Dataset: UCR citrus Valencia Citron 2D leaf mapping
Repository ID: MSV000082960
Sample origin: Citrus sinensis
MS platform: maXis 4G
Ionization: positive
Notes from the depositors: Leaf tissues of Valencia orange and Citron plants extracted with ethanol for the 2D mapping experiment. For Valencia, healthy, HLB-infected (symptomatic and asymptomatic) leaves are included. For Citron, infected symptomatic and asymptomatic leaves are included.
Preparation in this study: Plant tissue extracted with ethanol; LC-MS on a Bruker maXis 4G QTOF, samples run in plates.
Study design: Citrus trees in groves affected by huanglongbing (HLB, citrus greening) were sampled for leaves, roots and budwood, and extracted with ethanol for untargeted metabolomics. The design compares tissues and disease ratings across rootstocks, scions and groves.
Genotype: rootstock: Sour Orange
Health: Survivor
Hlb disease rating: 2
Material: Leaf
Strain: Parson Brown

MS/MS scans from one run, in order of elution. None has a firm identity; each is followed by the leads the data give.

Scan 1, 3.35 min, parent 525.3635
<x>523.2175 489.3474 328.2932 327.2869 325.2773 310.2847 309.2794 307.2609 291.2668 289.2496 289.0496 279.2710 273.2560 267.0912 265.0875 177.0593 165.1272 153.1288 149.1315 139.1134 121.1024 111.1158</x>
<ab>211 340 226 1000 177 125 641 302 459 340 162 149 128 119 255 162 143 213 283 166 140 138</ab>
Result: C26H53O10+; most likely C26H52O10 as [M+H]+. No structure assigned.

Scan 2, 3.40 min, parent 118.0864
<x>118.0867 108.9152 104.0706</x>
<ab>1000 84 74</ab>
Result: Composition C5H12NO2+; not identified further. A better scan would help confirm this.

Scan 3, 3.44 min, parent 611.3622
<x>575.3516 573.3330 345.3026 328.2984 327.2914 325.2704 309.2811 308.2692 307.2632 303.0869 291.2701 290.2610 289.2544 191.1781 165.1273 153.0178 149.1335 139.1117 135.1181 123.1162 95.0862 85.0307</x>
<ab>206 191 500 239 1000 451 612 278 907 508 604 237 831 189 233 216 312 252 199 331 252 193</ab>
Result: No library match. Formula candidates: C29H55O13+ 0.16. Low-mass fragments fit 149.1335 C11H17+, 135.1181 C10H15+, 95.0862 C7H11+.

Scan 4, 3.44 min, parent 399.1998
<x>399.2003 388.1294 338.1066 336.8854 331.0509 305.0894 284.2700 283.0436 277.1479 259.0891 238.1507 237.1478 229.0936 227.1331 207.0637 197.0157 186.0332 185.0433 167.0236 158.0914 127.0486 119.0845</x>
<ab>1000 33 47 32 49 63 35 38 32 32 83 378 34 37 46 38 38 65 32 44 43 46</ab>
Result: Composition C18H32NaO8+; not identified further. A better scan would help confirm this.
Peaks:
119.0845 C9H11+
229.0936 C7H17O8+ (loss of C11H15Na)
399.2003 C18H32NaO8+ precursor

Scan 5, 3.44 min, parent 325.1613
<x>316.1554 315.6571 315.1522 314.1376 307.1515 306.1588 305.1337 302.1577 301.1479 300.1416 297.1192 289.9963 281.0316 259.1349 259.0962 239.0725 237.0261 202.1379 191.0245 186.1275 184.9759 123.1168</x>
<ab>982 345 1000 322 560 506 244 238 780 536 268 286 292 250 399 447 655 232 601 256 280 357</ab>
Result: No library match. No formula scored well. Losses from the precursor: H2O to 307.1515. Low-mass fragments fit 123.1168 C9H15+.

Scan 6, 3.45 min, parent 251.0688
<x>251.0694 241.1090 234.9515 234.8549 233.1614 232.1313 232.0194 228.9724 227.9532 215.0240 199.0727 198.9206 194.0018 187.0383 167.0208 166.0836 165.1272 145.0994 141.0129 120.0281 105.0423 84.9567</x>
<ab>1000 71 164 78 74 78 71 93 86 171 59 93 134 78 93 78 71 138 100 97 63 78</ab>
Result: Composition C14H12NaO3+; not identified further. This ion alone may not settle the call.

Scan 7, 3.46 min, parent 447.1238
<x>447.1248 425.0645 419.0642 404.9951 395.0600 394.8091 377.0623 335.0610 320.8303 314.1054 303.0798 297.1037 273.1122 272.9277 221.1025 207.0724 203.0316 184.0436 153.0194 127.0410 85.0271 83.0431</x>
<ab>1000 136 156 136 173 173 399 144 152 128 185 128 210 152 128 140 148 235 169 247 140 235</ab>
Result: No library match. No formula scored well.

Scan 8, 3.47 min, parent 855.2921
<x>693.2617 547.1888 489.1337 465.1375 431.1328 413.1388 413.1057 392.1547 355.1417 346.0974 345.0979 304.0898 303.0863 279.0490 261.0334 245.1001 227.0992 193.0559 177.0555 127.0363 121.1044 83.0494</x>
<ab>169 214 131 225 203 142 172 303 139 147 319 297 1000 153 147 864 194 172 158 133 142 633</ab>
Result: C39H51O21+; most likely C39H50O21 as [M+H]+. No structure assigned. A better scan would help confirm this.
Peaks:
83.0494 C5H7O+
177.0555 C10H9O3+
245.1001 C11H17O6+
279.0490 C13H11O7+
303.0863 C16H15O6+
345.0979 C18H17O7+
413.1057 C18H21O11+
413.1388 C26H21O5+
431.1328 C22H23O9+
465.1375 C22H25O11+
489.1337 C13H29O19+
547.1888 C20H35O17+
693.2617 C30H45O18+ (loss of C9H6O3)

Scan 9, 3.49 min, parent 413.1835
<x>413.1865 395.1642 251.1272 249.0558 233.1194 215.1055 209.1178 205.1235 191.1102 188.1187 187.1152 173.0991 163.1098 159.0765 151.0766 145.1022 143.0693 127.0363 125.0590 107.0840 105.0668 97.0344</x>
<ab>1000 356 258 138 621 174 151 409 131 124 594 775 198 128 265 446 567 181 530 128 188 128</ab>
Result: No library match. No formula scored well. Losses from the precursor: C6H12O6 to 233.1194.

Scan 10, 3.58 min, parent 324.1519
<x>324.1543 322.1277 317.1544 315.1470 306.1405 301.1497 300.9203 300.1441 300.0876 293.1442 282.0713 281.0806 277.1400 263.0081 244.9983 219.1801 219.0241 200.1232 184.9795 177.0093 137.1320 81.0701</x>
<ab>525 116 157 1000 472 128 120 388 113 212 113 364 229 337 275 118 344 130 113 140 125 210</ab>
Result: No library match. No formula scored well. Losses from the precursor: H2O to 306.1405. Low-mass fragments fit 81.0701 C6H9+.

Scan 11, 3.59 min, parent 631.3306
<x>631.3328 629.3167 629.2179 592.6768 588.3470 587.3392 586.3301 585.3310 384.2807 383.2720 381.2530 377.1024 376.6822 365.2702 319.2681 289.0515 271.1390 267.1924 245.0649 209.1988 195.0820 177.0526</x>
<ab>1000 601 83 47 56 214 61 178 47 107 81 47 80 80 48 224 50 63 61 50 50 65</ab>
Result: Tentative composition C29H52NaO13+. A better scan would help confirm this.

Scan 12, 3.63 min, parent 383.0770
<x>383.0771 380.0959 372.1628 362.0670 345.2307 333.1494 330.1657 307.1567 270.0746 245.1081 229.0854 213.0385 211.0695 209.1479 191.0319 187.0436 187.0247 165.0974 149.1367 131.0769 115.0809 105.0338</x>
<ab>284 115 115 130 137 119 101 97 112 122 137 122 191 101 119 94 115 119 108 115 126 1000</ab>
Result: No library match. No formula scored well.

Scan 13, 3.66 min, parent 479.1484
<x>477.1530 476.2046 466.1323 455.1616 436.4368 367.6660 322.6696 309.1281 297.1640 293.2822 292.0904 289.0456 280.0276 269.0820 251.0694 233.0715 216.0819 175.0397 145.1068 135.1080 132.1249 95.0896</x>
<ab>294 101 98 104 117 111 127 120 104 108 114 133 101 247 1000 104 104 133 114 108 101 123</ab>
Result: Composition C28H24NaO6+; not identified further. A better scan would help confirm this.

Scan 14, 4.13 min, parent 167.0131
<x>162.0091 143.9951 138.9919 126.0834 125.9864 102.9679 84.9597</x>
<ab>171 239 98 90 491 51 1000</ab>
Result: Likely inorganic or metal-containing ion.

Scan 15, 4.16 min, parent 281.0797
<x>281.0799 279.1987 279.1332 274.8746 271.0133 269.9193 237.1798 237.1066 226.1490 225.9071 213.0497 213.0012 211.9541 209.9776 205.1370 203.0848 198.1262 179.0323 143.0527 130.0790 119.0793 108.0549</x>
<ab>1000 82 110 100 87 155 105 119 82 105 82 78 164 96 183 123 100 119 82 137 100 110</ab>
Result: Tentative composition C15H14NaO4+. This ion alone may not settle the call.

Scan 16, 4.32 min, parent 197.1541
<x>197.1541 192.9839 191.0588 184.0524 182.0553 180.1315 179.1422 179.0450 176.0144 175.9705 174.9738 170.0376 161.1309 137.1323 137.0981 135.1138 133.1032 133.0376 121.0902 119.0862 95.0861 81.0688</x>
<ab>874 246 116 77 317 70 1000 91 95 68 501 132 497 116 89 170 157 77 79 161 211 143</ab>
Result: C12H21O2+; most likely C12H20O2 as [M+H]+. No structure assigned.
Structure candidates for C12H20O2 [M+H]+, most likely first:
6-Dodecen-4-olide, CCCCCC=CCC1CCC(=O)O1 (0.46)
9-butyl-1-oxaspiro[4.4]nonan-2-one, CCCCC1CCCC12CCC(=O)O2 (0.05)
trinoreremophil-9-en-7,8-diol, CC1CCCC2=CC(O)C(O)CC21C (0.04)
not listed (0.45)
Peaks:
81.0688 C6H9+ (loss of C6H12O2)
95.0861 C7H11+ (loss of C5H10O2)
119.0862 C9H11+ (loss of C3H10O2)
137.1323 C10H17+ (loss of C2H4O2)
161.1309 C12H17+ (loss of 2 H2O)
179.1422 C12H19O+ (loss of H2O)
197.1541 C12H21O2+ precursor

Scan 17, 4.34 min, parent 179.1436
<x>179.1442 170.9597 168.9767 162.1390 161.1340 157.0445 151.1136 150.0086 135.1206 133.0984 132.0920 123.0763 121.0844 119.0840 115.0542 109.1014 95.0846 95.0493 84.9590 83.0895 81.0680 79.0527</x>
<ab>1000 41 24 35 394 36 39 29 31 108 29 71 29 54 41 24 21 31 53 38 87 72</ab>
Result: C12H19O+; most likely C12H18O as [M+H]+. No structure assigned.

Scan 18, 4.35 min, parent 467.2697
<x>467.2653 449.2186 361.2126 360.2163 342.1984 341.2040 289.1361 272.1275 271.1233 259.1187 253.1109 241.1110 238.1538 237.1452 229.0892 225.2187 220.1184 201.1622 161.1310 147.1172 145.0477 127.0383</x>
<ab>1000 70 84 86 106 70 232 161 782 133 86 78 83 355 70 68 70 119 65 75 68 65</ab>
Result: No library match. No formula scored well. Low-mass fragments fit 147.1172 C11H15+.

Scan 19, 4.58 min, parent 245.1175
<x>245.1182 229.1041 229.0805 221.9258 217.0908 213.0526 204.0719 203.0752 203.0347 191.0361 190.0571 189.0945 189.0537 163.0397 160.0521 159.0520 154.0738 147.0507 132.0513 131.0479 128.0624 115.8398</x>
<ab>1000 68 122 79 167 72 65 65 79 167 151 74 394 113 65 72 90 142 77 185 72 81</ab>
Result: [M+H]+ of C15H16O3; a weak lead is Osthole, COc1ccc2ccc(=O)oc2c1CC=C(C)C or something close to it.

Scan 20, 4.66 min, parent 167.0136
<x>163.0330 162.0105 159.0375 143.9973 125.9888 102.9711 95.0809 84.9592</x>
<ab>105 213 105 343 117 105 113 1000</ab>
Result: Likely manganese adduct ion: MnC6H10NO+.

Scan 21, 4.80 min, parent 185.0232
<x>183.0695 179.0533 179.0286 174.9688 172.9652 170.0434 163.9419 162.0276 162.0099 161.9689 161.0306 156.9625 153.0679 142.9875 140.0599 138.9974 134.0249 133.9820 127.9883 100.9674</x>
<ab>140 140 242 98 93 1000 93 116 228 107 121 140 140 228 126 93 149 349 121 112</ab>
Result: Tentative composition C11H5O3+. This ion alone may not settle the call. Some main peaks are unassigned, so the spectrum may be mixed.

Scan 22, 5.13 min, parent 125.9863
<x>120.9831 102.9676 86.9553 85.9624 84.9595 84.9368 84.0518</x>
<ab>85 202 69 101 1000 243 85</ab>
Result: Likely calcium adduct ion: CaC3H4NO2+.
